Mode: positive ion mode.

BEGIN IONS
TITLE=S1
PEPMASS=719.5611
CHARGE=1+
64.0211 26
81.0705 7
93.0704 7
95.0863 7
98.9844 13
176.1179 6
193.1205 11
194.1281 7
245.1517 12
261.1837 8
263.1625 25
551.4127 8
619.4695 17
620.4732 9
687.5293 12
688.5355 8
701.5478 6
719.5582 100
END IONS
Fragments with one fitting formula: 95.0863 C7H11+, 93.0704 C7H9+, 81.0705 C6H9+. Eluted at 505 s.

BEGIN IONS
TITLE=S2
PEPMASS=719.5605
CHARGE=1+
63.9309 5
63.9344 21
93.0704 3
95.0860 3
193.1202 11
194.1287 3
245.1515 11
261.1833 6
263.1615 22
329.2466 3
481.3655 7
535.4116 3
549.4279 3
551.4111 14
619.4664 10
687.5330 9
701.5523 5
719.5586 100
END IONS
Fragments with one fitting formula: 95.0860 C7H11+, 93.0704 C7H9+. Eluted at 505 s.

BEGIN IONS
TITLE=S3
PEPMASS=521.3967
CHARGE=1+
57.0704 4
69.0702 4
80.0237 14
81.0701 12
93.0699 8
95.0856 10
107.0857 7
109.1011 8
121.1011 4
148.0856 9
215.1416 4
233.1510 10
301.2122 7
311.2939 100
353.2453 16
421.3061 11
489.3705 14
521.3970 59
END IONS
Fragments with one fitting formula: 109.1011 C8H13+, 107.0857 C8H11+, 95.0856 C7H11+, 93.0699 C7H9+, 81.0701 C6H9+. Eluted at 506 s.

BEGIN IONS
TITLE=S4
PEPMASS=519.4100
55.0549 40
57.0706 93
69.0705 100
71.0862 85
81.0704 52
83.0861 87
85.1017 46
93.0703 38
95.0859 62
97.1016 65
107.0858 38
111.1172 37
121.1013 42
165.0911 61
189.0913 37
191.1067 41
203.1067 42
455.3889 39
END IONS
Fragments with one fitting formula: 97.1016 C7H13+, 95.0859 C7H11+, 83.0861 C6H11+, 71.0862 C5H11+, 69.0705 C5H9+. Eluted at 509 s.

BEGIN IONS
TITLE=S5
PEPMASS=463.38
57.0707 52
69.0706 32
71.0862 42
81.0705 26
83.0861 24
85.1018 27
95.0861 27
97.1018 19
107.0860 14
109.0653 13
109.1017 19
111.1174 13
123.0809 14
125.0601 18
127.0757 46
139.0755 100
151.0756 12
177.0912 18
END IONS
Fragments with one fitting formula: 127.0757 C7H11O2+, 95.0861 C7H11+, 85.1018 C6H13+, 71.0862 C5H11+, 69.0706 C5H9+. Eluted at 508 s.

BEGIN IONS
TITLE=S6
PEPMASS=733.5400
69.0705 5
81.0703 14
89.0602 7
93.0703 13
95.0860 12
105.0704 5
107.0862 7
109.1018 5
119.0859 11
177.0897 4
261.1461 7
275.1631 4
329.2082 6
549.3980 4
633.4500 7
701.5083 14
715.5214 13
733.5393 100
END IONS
Fragments with one fitting formula: 119.0859 C9H11+, 95.0860 C7H11+, 93.0703 C7H9+, 89.0602 C4H9O2+, 81.0703 C6H9+. Possible markers: 89.0602 (polyethylene glycol unit). Eluted at 505 s.

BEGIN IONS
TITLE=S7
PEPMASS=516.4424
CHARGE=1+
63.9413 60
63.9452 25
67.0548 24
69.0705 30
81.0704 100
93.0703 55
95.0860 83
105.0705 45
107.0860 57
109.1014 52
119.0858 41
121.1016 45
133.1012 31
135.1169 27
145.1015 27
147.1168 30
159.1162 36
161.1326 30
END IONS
Fragments with one fitting formula: 109.1014 C8H13+, 107.0860 C8H11+, 95.0860 C7H11+, 93.0703 C7H9+, 81.0704 C6H9+. Eluted at 508 s.

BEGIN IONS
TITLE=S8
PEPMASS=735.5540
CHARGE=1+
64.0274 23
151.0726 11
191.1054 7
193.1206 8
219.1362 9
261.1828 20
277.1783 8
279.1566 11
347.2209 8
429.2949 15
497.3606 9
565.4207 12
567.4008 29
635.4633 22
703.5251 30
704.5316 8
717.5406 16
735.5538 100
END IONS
Not annotated. Eluted at 507 s.

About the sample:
Source: Euphorbiaceae
Instrument: Q-Exactive Plus
Preparation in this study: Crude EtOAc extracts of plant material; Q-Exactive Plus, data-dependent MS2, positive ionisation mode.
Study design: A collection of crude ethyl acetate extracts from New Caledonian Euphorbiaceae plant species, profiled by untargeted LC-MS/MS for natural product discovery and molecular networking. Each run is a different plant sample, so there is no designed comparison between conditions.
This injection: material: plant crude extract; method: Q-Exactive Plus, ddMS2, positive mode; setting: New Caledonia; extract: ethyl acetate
Study: New Caledonian Euphorbiaceae part1
